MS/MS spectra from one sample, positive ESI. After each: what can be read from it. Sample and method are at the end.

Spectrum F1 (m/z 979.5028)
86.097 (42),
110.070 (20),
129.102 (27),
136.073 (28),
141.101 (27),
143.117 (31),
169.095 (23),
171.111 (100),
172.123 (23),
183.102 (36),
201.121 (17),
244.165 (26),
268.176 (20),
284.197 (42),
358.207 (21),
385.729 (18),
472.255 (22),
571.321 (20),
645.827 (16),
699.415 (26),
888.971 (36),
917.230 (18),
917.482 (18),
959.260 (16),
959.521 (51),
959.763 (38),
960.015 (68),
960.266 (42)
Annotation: Low-mass fragments fit 129.102 C6H13N2O+, 86.097 C5H12N+. Possible markers: 86.097 (leucine or isoleucine immonium). RT = 4.9 min

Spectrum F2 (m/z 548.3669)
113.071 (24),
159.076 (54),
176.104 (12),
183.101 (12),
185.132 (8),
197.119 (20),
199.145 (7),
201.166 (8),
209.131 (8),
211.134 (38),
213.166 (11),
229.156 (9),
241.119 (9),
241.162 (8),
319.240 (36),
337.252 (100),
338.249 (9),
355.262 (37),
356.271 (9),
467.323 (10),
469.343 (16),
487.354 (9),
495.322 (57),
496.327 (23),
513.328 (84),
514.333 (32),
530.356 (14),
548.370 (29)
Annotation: Best ion formula, uncertain: C30H50N3O6+. Likely class: Steroids and steroid derivatives. Confidence 0.60. RT = 5.1 min.
Fragment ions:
- 113.071: C5H9N2O+
- 159.076: C6H11N2O3+
- 183.101: C10H15O3+
- 185.132: C14H17+
- 197.119: C14H15N+•
- 209.131: C16H17+
- 337.252: C24H33O+
- 355.262: C24H35O2+
- 467.323: C26H45NO6+•
- 469.343: C29H45N2O3+ (loss of CH5NO3)
- 487.354: C29H47N2O4+ (loss of CH3NO2)
- 495.322: C30H43N2O4+ (loss of 2 H2O + NH3)
- 530.356: C30H48N3O5+ (loss of H2O)
- 548.370: precursor

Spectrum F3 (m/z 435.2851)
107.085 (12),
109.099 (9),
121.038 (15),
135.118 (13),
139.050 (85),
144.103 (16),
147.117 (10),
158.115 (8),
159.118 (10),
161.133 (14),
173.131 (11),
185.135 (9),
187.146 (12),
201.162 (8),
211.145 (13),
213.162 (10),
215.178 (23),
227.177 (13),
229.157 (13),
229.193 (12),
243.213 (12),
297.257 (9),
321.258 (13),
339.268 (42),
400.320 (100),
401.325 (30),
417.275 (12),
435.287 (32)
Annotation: Best ion formula, uncertain: C24H39N2O5+. A better scan would help confirm this. RT = 5.3 min

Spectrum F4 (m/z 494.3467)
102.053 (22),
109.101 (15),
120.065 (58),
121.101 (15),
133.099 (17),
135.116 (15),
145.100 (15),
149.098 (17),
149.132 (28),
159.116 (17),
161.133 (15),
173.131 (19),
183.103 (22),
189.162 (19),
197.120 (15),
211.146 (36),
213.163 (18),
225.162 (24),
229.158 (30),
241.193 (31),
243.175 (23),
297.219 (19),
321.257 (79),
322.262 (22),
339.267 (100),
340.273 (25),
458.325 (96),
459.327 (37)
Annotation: Best ion formula, uncertain: C28H48NO6+. A better scan would help confirm this. RT = 5.3 min

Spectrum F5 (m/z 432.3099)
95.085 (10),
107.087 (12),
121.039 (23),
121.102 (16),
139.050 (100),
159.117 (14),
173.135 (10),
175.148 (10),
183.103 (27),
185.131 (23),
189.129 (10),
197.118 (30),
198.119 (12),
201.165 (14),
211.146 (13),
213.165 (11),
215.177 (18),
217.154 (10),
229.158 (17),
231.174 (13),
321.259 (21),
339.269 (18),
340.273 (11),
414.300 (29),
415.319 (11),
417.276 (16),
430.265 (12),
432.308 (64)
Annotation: The ion is C26H42NO4+. RT = 5.4 min

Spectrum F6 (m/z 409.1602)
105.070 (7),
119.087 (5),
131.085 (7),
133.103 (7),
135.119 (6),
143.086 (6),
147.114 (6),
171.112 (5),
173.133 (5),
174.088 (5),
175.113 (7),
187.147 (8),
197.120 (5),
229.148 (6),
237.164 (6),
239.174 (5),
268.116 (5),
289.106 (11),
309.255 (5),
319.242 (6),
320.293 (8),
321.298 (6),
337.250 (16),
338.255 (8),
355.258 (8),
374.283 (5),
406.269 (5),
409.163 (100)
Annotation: Best ion formula, uncertain: C22H26NaO6+. A better scan would help confirm this. RT = 5.5 min

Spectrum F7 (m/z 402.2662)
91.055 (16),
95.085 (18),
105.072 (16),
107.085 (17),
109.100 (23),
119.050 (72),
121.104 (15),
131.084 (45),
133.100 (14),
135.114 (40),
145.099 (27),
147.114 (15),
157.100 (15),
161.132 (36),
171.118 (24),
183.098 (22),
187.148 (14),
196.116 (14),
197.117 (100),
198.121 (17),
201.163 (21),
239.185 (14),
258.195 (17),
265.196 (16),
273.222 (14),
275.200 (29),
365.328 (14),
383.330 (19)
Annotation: Precursor loses C5H7NO3 to 273.222. Low-mass fragments fit 161.132 C12H17+, 133.100 C10H13+, 107.085 C8H11+, 95.085 C7H11+. RT = 5.5 min

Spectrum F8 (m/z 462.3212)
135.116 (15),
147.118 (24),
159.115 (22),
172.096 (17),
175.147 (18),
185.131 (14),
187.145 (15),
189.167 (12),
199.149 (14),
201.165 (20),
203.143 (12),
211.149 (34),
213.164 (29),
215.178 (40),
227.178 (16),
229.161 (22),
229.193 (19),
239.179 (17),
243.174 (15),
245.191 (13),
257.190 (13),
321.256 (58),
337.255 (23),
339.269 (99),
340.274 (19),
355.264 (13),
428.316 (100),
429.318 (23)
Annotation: The ion is C27H44NO5+. RT = 5.5 min

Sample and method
Organism or sample type: Mus musculus
Acquired on: impact
Health: healthy
Extract: methanol-water (1:1)
Method: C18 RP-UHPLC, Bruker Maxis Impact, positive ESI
Material: caecum tissue
Project: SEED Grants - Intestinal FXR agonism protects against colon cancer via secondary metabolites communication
Tags: SEED Grants, Mouse, GNPS, Metabolomics
